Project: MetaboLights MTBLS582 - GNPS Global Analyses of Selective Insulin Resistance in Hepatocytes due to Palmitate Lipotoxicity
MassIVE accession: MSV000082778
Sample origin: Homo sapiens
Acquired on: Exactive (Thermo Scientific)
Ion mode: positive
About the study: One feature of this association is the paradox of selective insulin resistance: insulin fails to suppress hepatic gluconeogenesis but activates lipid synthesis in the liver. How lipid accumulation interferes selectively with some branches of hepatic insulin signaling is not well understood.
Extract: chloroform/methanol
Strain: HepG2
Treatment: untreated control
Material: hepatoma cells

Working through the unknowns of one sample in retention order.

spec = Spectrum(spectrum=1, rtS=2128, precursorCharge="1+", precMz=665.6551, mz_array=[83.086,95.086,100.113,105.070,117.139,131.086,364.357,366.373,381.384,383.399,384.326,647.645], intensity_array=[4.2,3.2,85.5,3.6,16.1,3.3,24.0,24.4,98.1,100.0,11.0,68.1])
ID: Ion C42H85N2O3+, likely [M+H]+ of C42H84N2O3; structure open.

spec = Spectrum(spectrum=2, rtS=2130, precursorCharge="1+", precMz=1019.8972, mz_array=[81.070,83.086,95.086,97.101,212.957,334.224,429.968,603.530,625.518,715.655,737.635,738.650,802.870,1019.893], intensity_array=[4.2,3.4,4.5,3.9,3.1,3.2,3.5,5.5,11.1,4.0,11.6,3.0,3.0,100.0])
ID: By mass alone: 97.101 C7H13+, 95.086 C7H11+, 83.086 C6H11+, 81.070 C6H9+. No confident formula. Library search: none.

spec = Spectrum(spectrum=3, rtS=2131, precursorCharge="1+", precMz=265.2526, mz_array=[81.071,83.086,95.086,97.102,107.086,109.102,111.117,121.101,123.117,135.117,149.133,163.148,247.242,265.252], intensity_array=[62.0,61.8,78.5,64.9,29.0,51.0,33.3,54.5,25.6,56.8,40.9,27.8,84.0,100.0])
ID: Composition C18H33O+; not identified further. Class: Fatty Acyls. May be an in-source fragment.
Annotated peaks: 81.071: C6H9+ (C12H24O lost); 83.086: C6H11+ (C12H22O lost); 95.086: C7H11+ (C11H22O lost); 97.102: C7H13+ (C11H20O lost); 107.086: C8H11+ (C10H22O lost); 109.102: C8H13+ (C10H20O lost); 111.117: C8H15+ (C10H18O lost); 121.101: C9H13+ (C9H20O lost); 123.117: C9H15+ (C9H18O lost); 135.117: C10H15+ (C8H18O lost); 149.133: C11H17+ (C7H16O lost); 163.148: C12H19+ (C6H14O lost); 265.252: C18H33O+ (precursor)

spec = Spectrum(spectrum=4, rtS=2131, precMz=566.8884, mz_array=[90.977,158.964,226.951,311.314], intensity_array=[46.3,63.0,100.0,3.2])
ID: Likely inorganic or metal-containing ion.

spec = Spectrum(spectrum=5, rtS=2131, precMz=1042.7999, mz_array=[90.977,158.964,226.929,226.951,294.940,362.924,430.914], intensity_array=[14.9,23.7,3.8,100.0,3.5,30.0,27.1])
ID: Reads as salt cluster ion (C15H11O26F6Na14+).

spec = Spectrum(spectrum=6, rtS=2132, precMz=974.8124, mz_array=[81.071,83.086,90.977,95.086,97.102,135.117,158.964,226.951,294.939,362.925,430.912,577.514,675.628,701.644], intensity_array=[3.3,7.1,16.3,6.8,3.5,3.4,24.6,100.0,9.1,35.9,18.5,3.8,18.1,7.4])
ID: Reads as salt cluster ion (C14H10O24F6Na13+).

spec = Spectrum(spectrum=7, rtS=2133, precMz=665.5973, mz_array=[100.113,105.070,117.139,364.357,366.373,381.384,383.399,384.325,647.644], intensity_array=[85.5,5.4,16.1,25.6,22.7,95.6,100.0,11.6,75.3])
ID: By mass alone: 117.139 C6H17N2+, 105.070 C8H9+, 100.113 C6H14N+. No confident formula. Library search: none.

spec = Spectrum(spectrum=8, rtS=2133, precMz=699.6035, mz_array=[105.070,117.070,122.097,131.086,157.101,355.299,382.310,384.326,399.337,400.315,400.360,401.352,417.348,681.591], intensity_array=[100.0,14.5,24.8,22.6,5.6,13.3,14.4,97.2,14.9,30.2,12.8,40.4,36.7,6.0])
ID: Ion formula probably C44H79N2O4+.
Annotated peaks: 105.070: C8H9+; 117.070: C9H9+; 122.097: C8H12N+; 131.086: C10H11+; 157.101: C12H13+; 399.337: C26H43N2O+
Candidates for C44H78N2O4 [M+H]+, with the chance of each: CCCCCCC(O)CC=CCCCCCCCC(=O)NCc1cccc(CNC(=O)CCCCCCCCCCC(O)CCCCCC)c1 (in silico): 0.15; other: 0.85
